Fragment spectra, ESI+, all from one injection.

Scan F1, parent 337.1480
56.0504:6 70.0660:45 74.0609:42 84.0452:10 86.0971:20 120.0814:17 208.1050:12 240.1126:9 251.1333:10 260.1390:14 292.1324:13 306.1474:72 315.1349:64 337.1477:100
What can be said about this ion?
Losses from the precursor: C5H7NO3 to 208.1050. Low-mass fragments fit 120.0814 C8H10N+, 86.0971 C5H12N+, 84.0452 C4H6NO+. Formula: undetermined. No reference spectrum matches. Retention time: 7.1 min.

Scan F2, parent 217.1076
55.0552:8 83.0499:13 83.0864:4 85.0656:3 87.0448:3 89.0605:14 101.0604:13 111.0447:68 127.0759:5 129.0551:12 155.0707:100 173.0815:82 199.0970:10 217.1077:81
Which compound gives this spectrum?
Tentatively Lactone G (AA-DEG), O=C1CCCCC(=O)OCCOCCO1 (C10H16O5, [M+H]+). Retention time: 7.1 min.
Ranked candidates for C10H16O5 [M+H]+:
- Lactone G (AA-DEG), O=C1CCCCC(=O)OCCOCCO1 0.62
- something else 0.38
Assigned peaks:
- 217.1077 = C10H17O5+ precursor
- 199.0970 = C10H15O4+
- 173.0815 = C8H13O4+
- 155.0707 = C8H11O3+
- 129.0551 = C6H9O3+
- 127.0759 = C7H11O2+
- 111.0447 = C6H7O2+
- 101.0604 = C5H9O2+
- 89.0605 = C4H9O2+
- 83.0499 = C5H7O+
- 55.0552 = C4H7+

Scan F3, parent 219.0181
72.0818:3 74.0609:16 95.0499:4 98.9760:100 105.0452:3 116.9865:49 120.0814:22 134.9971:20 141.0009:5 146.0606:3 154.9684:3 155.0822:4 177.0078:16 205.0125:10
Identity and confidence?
Losses from the precursor: C2H2O to 177.0078. Formula: undetermined. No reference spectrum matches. Retention time: 7.2 min.

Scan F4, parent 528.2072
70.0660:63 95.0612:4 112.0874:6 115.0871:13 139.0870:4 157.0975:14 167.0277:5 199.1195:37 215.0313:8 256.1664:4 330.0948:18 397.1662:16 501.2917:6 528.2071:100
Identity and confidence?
[M+H]+ of C21H33N7O5S2; a weak lead is Pseudotetratide A, CSCCC(NC(=O)c1csc(C2CCCN2C(=O)C(CCCNC(=N)N)NC(C)=O)n1)C(=O)O or something close to it. Likely class: Carboxylic acids and derivatives. Retention time: 7.1 min.
Ranked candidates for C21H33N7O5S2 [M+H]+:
- Pseudotetratide A, CSCCC(NC(=O)c1csc(C2CCCN2C(=O)C(CCCNC(=N)N)NC(C)=O)n1)C(=O)O 0.42
- something else 0.58
Assigned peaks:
- 528.2071 = C21H34N7O5S2+ precursor
- 397.1662 = C16H25N6O4S+
- 330.0948 = C13H20N3O3S2+
- 256.1664 = C12H22N3O3+
- 199.1195 = C8H15N4O2+
- 167.0277 = C7H7N2OS+
- 157.0975 = C7H13N2O2+
- 139.0870 = C7H11N2O+
- 115.0871 = C5H11N2O+
- 112.0874 = C5H10N3+
- 95.0612 = C5H7N2+
- 70.0660 = C4H8N+

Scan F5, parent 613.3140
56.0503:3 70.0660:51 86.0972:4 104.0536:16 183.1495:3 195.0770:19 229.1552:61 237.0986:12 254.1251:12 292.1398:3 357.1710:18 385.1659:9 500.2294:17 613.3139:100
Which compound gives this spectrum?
Best ion formula, uncertain: C26H45N8O7S+. Retention time: 7.2 min.
Assigned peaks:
- 613.3139 = C26H45N8O7S+ precursor
- 500.2294 = C20H34N7O6S+
- 292.1398 = C12H22NO7+
- 229.1552 = C11H21N2O3+
- 183.1495 = C10H19N2O+
- 104.0536 = C4H10NS+
- 86.0972 = C5H12N+
- 70.0660 = C4H8N+
- 56.0503 = C3H6N+

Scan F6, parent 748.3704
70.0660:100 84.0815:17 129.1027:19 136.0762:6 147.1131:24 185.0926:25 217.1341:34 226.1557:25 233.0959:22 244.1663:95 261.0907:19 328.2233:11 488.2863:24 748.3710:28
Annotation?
Likely CSCCC(NC(=O)C(N)CCC(=O)O)C(=O)N1CCCC1C(=O)NC(Cc1ccccc1)C(=O)N1CCCC1C(=O)NC(CCCCN)C(=O)O or a close isomer (C35H53N7O9S, [M+H]+). Likely class: Polypeptides. Retention time: 7.1 min.
Ranked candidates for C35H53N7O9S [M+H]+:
- CSCCC(NC(=O)C(N)CCC(=O)O)C(=O)N1CCCC1C(=O)NC(Cc1ccccc1)C(=O)N1CCCC1C(=O)NC(CCCCN)C(=O)O 0.76
- something else 0.24
Assigned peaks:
- 748.3710 = C35H54N7O9S+ precursor
- 261.0907 = C10H17N2O4S+
- 244.1663 = C11H22N3O3+
- 233.0959 = C9H17N2O3S+
- 226.1557 = C11H20N3O2+
- 217.1341 = C13H17N2O+
- 185.0926 = C8H13N2O3+
- 147.1131 = C6H15N2O2+
- 136.0762 = C8H10NO+
- 129.1027 = C6H13N2O+
- 84.0815 = C5H10N+
- 70.0660 = C4H8N+

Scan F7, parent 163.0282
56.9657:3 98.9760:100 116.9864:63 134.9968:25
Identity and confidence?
Reads as inorganic or metal-containing ion. Retention time: 7.2 min.

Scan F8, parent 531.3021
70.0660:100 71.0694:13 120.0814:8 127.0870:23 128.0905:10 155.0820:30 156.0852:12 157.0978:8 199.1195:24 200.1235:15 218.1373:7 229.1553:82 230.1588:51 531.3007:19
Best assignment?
[M+H]+ of C27H39N5O6; a weak lead is CCC(C)C(NC(=O)C1CCCN1C(=O)CNC(=O)C1CCCN1C(=O)C(N)Cc1ccccc1)C(=O)O or something close to it. Likely class: Polypeptides. The selected precursor is its M+1 isotope peak. Retention time: 7.2 min.

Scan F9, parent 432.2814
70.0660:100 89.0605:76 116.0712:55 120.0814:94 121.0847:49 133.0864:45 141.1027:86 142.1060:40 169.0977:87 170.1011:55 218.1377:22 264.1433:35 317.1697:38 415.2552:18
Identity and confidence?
The ion is C18H42NO10+. This scan alone may not settle the call. Retention time: 7.1 min.

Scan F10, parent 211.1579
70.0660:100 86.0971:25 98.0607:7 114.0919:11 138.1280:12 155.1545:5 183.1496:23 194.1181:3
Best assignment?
Low-mass fragments fit 138.1280 C9H16N+, 98.0607 C5H8NO+, 86.0971 C5H12N+. Formula: undetermined. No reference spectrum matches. Retention time: 7.2 min.

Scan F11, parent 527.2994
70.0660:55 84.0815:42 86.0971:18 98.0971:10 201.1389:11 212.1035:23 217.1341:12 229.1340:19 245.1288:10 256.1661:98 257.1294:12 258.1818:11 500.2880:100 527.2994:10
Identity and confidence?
Losses from the precursor: HCN to 500.2880. Low-mass fragments fit 98.0971 C6H12N+, 86.0971 C5H12N+, 84.0815 C5H10N+. Formula: undetermined. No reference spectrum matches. Retention time: 7.2 min.

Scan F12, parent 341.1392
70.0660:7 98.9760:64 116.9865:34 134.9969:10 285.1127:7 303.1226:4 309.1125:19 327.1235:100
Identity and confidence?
Best ion formula, uncertain: C20H21O5+. This ion alone may not settle the call. Retention time: 7.2 min.
Assigned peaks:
- 327.1235 = C19H19O5+
- 309.1125 = C19H17O4+
- 285.1127 = C17H17O4+

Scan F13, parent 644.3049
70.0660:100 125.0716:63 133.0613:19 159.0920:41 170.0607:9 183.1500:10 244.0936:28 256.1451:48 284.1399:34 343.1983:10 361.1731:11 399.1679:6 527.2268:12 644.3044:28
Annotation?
Likely formula C30H41N7O9 ([M+H]+, ion C30H42N7O9+). Retention time: 7.2 min.
Ranked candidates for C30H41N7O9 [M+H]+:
- CC(C)C(NC(=O)C(CCC(N)=O)NC(=O)C(CC(=O)O)NC(=O)C(Cc1c[nH]c2ccccc12)NC(=O)C1CCCN1)C(=O)O (in silico) 0.19
- something else 0.81
Assigned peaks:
- 644.3044 = C30H42N7O9+ precursor
- 527.2268 = C25H31N6O7+
- 399.1679 = C20H23N4O5+
- 361.1731 = C14H25N4O7+
- 284.1399 = C16H18N3O2+
- 256.1451 = C15H18N3O+
- 244.0936 = C9H14N3O5+
- 183.1500 = C10H19N2O+
- 170.0607 = C11H8NO+
- 159.0920 = C10H11N2+
- 133.0613 = C4H9N2O3+
- 125.0716 = C6H9N2O+
- 70.0660 = C4H8N+

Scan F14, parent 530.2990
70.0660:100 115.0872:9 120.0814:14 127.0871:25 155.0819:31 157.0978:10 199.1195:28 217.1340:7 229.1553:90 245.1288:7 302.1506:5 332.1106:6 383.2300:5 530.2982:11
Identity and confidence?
[M+H]+ of C27H39N5O6; a weak lead is CCC(C)C(NC(=O)C1CCCN1C(=O)CNC(=O)C1CCCN1C(=O)C(N)Cc1ccccc1)C(=O)O or something close to it. Likely class: Polypeptides. Retention time: 7.1 min.
Ranked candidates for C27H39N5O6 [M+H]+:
- CCC(C)C(NC(=O)C1CCCN1C(=O)CNC(=O)C1CCCN1C(=O)C(N)Cc1ccccc1)C(=O)O 0.26
- CC(C)CC(NC(=O)C1CCCN1C(=O)CNC(=O)C1CCCN1C(=O)C(N)Cc1ccccc1)C(=O)O (in silico) 0.04
- something else 0.70
Assigned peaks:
- 530.2982 = C27H40N5O6+ precursor
- 383.2300 = C18H31N4O5+
- 302.1506 = C16H20N3O3+
- 245.1288 = C14H17N2O2+
- 229.1553 = C11H21N2O3+
- 217.1340 = C13H17N2O+
- 199.1195 = C8H15N4O2+
- 157.0978 = C7H13N2O2+
- 155.0819 = C7H11N2O2+
- 127.0871 = C6H11N2O+
- 120.0814 = C8H10N+
- 115.0872 = C5H11N2O+
- 70.0660 = C4H8N+

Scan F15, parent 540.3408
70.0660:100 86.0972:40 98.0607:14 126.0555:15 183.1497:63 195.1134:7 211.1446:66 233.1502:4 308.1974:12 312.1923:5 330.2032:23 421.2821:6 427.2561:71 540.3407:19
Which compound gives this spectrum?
[M+H]+ of C26H45N5O7; a weak lead is CCC(C)C(N)C(=O)N1CCCC1C(=O)N1CCCC1C(=O)NC(CC(C)C)C(=O)NC(C(=O)O)C(C)O or something close to it. Likely class: Polypeptides. Retention time: 7.2 min.
Ranked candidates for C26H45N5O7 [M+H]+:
- CCC(C)C(N)C(=O)N1CCCC1C(=O)N1CCCC1C(=O)NC(CC(C)C)C(=O)NC(C(=O)O)C(C)O 0.28
- CCC(C)C(N)C(=O)N1CCCC1C(=O)N1CCCC1C(=O)NC(C(=O)NC(C(=O)O)C(C)O)C(C)CC (in silico) 0.03
- CC(C)CC(N)C(=O)N1CCCC1C(=O)N1CCCC1C(=O)NC(CC(C)C)C(=O)NC(C(=O)O)C(C)O (in silico) 0.03
- something else 0.66
Assigned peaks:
- 540.3407 = C26H46N5O7+ precursor
- 427.2561 = C20H35N4O6+
- 421.2821 = C22H37N4O4+
- 330.2032 = C15H28N3O5+
- 312.1923 = C15H26N3O4+
- 308.1974 = C16H26N3O3+
- 233.1502 = C10H21N2O4+
- 211.1446 = C11H19N2O2+
- 195.1134 = C10H15N2O2+
- 183.1497 = C10H19N2O+
- 126.0555 = C6H8NO2+
- 98.0607 = C5H8NO+
- 86.0972 = C5H12N+
- 70.0660 = C4H8N+

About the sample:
Species: Pseudomonas plecoglossicida
Mass spectrometer: Q Exactive
Preparation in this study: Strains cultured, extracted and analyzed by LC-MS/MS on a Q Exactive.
Strain: YNA158
Study: Tiny Earth JGI strains Batch 1
Accession: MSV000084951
